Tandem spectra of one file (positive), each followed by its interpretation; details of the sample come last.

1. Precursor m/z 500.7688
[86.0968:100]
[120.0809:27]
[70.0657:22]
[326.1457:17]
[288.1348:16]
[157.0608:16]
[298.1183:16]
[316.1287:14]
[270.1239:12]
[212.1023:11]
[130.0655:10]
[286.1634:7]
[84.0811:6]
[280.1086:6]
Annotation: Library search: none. No confident formula. By mass alone: 157.0608 C6H9N2O3+, 130.0655 C9H8N+, 120.0809 C8H10N+, 86.0968 C5H12N+, 84.0811 C5H10N+, 70.0657 C4H8N+. tR 10.3 min.

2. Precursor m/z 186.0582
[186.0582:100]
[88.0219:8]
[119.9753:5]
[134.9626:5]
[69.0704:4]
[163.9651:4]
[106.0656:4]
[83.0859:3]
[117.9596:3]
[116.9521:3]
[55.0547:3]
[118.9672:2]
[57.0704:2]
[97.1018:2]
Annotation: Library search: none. No confident formula. By mass alone: 106.0656 C7H8N+, 83.0859 C6H11+, 69.0704 C5H9+, 57.0704 C4H9+, 55.0547 C4H7+. tR 11.8 min.

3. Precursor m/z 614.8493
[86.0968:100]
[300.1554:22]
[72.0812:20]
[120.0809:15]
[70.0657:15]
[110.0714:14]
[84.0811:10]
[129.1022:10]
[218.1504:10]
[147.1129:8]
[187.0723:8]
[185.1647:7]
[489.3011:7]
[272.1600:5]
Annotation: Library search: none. No confident formula. By mass alone: 147.1129 C6H15N2O2+, 120.0809 C8H10N+, 110.0714 C5H8N3+, 86.0968 C5H12N+, 84.0811 C5H10N+, 72.0812 C4H10N+, 70.0657 C4H8N+. tR 12.3 min.

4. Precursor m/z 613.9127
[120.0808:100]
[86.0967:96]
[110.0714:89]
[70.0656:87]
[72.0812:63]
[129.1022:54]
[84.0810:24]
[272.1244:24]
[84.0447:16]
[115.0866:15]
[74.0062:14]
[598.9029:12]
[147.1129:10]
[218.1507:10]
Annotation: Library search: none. No confident formula. By mass alone: 147.1129 C6H15N2O2+, 120.0808 C8H10N+, 115.0866 C5H11N2O+, 110.0714 C5H8N3+, 86.0967 C5H12N+, 84.0810 C5H10N+, 84.0447 C4H6NO+, 72.0812 C4H10N+, 70.0656 C4H8N+. tR 12.2 min.

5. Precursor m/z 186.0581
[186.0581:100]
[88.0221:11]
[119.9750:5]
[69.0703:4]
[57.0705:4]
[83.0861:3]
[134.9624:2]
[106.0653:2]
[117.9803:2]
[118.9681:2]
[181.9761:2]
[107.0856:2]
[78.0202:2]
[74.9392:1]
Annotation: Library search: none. No confident formula. By mass alone: 107.0856 C8H11+, 106.0653 C7H8N+, 83.0861 C6H11+, 69.0703 C5H9+, 57.0705 C4H9+. tR 10.9 min.

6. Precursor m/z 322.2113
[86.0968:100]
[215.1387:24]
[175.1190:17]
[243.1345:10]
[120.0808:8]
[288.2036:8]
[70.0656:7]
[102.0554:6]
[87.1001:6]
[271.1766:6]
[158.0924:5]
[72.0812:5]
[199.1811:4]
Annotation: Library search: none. Tentative formulas, best first: C17H28N3O3+ (59% of fragment height). By mass alone: 158.0924 C6H12N3O2+, 120.0808 C8H10N+, 102.0554 C4H8NO2+, 86.0968 C5H12N+, 70.0656 C4H8N+. tR 10.4 min.

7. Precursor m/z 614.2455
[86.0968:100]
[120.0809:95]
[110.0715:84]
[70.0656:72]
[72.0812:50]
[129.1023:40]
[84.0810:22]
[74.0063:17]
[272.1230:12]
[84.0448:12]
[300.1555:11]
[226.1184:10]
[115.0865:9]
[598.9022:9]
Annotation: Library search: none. No confident formula. By mass alone: 129.1023 C6H13N2O+, 120.0809 C8H10N+, 115.0865 C5H11N2O+, 110.0715 C5H8N3+, 86.0968 C5H12N+, 84.0810 C5H10N+, 84.0448 C4H6NO+, 72.0812 C4H10N+, 70.0656 C4H8N+. tR 12.2 min.

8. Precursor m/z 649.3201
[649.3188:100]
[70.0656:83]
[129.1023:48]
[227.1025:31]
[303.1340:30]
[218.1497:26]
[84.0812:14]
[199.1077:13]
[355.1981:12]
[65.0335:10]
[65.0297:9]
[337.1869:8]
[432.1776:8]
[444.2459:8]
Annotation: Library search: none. No confident formula. By mass alone: 129.1023 C6H13N2O+, 84.0812 C5H10N+, 70.0656 C4H8N+. tR 10.2 min.

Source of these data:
Organism or sample type: Pavona decussata
Acquired on: ThermoTM Q-ExactiveTM mass spectrometer
Preparation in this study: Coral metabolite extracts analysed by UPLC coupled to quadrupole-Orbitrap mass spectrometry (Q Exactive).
Material: coral
Project: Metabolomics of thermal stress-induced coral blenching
